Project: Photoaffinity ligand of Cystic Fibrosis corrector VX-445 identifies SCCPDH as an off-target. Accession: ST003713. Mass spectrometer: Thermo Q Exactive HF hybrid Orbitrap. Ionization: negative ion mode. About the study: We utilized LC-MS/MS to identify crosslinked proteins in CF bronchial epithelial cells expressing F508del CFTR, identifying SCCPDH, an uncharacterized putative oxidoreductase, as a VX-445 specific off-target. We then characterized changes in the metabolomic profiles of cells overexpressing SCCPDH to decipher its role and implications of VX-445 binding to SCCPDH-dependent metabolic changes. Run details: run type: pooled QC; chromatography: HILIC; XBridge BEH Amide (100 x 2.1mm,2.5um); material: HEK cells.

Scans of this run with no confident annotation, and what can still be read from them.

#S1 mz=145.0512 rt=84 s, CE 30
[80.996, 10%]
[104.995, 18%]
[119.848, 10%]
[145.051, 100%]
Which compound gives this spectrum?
Best ion formula, uncertain: C6H9O4-. The spectrum may be mixed.

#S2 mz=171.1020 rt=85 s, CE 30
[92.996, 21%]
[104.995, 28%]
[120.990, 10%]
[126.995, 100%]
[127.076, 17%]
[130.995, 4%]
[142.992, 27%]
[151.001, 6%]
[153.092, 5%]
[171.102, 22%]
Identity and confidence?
Best ion formula, uncertain: C9H15O3-. This scan alone may not settle the call. Much of the strong signal is not assigned to this ion. The spectrum may be mixed.

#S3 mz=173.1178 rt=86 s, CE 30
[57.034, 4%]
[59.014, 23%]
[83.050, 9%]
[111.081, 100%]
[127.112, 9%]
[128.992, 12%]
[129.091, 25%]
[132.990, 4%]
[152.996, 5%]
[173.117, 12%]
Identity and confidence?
Ranked ion formulas (unconfirmed): C9H17O3- 0.91. Under C9H17O3-: fragments: 129.091 C7H13O2-, 127.112 C8H15O-, 111.081 C7H11O-, 83.050 C5H7O-, 59.014 C2H3O2-, 57.034 C3H5O-. The spectrum may be mixed.

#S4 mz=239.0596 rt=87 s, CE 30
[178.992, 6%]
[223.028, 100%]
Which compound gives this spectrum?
Ranked ion formulas (unconfirmed): C8H15O6S- 0.16. The spectrum may be mixed.

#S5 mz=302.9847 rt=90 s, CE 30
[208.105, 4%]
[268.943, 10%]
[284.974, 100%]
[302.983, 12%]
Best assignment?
Reads as inorganic or metal-containing ion. Confidence 0.80.

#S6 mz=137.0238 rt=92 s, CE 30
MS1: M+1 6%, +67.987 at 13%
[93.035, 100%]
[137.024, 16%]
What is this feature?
C7H5O3-; most likely C7H6O3 as [M-H]-. No structure assigned. Confidence 0.87.
Ranked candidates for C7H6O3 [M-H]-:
Salicylic acid, O=C(O)c1ccccc1O: 0.32
4-Hydroxybenzoic acid, O=C(O)c1ccc(O)cc1: 0.04
3-hydroxybenzoic acid, O=C(O)c1cccc(O)c1: 0.03
not listed: 0.61
Assigned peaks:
93.035 C6H5O- (CO2 lost)
137.024 C7H5O3- precursor

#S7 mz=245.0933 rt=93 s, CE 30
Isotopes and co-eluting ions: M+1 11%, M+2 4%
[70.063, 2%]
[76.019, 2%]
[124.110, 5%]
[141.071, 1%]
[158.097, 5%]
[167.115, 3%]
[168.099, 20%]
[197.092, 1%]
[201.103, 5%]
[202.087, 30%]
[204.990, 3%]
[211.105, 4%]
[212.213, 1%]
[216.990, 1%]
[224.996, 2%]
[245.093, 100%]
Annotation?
C13H13N2O3-; most likely C13H14N2O3 as [M-H]-. No structure assigned. Confidence 0.82.
Assigned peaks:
141.071 C11H9-
158.097 C11H12N- (C2HNO3 lost)
201.103 C12H13N2O- (CO2 lost)
202.087 C12H12NO2- (HNCO lost)
245.093 C13H13N2O3- precursor

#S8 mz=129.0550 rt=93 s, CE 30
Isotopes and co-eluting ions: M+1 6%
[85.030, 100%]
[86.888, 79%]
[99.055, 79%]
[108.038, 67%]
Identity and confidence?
Best ion formula, uncertain: C6H9O3-. Much of the strong signal is not assigned to this ion.

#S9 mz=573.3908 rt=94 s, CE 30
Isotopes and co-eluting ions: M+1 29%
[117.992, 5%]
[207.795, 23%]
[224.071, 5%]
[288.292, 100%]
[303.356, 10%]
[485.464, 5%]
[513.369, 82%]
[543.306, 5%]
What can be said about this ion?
Mass differences fit C2H4O2 to 513.369. Ranked ion formulas (unconfirmed): C33H53N2O6- 0.18.

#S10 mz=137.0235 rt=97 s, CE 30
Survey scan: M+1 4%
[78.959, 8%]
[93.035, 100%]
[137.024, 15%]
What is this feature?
Tentatively Salicylic acid, O=C(O)c1ccccc1O (C7H6O3, [M-H]-). Confidence 0.50.
Ranked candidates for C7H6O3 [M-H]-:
Salicylic acid, O=C(O)c1ccccc1O: 0.50
4-Hydroxybenzoic acid, O=C(O)c1ccc(O)cc1: 0.07
3,4-Dihydroxybenzaldehyde, O=Cc1ccc(O)c(O)c1: 0.04
not listed: 0.39
Assigned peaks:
93.035 C6H5O- (CO2 lost)
137.024 C7H5O3- precursor

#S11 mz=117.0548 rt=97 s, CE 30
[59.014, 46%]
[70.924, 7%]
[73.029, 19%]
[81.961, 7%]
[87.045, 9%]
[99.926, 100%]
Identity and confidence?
Ion formula C5H9O3-; adduct and structure open. The spectrum may be mixed.

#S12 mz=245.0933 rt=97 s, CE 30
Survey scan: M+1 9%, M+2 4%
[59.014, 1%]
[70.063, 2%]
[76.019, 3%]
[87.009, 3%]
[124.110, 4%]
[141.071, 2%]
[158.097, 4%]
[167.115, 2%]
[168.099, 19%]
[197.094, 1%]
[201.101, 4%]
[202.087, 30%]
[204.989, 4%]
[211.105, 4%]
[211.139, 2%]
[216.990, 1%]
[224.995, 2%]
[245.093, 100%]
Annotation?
C13H13N2O3-; most likely C13H14N2O3 as [M-H]-. No structure assigned. Confidence 0.82.
Assigned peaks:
59.014 C2H3O2-
87.009 C3H3O3-
141.071 C11H9-
158.097 C11H12N- (C2HNO3 lost)
201.101 C12H13N2O- (CO2 lost)
202.087 C12H12NO2- (HNCO lost)
245.093 C13H13N2O3- precursor

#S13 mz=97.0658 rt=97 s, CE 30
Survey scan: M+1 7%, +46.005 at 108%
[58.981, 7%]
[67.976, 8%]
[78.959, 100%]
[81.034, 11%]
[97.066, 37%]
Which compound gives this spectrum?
Best ion formula, uncertain: C6H9O-. Much of the strong signal is not assigned to this ion.

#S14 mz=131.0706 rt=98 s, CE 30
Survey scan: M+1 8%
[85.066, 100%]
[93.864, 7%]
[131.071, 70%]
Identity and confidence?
Ion formula C6H11O3-; adduct and structure open. This scan alone may not settle the call. Confidence 0.98.
Assigned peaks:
85.066 C5H9O- (CH2O2 lost)
131.071 C6H11O3- precursor

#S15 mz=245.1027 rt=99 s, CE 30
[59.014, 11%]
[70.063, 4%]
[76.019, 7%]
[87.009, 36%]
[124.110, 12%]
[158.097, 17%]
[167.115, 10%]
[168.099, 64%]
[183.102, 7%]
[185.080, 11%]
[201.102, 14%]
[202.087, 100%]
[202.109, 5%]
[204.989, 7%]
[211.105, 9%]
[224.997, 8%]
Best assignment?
Not annotated. The spectrum may be mixed.
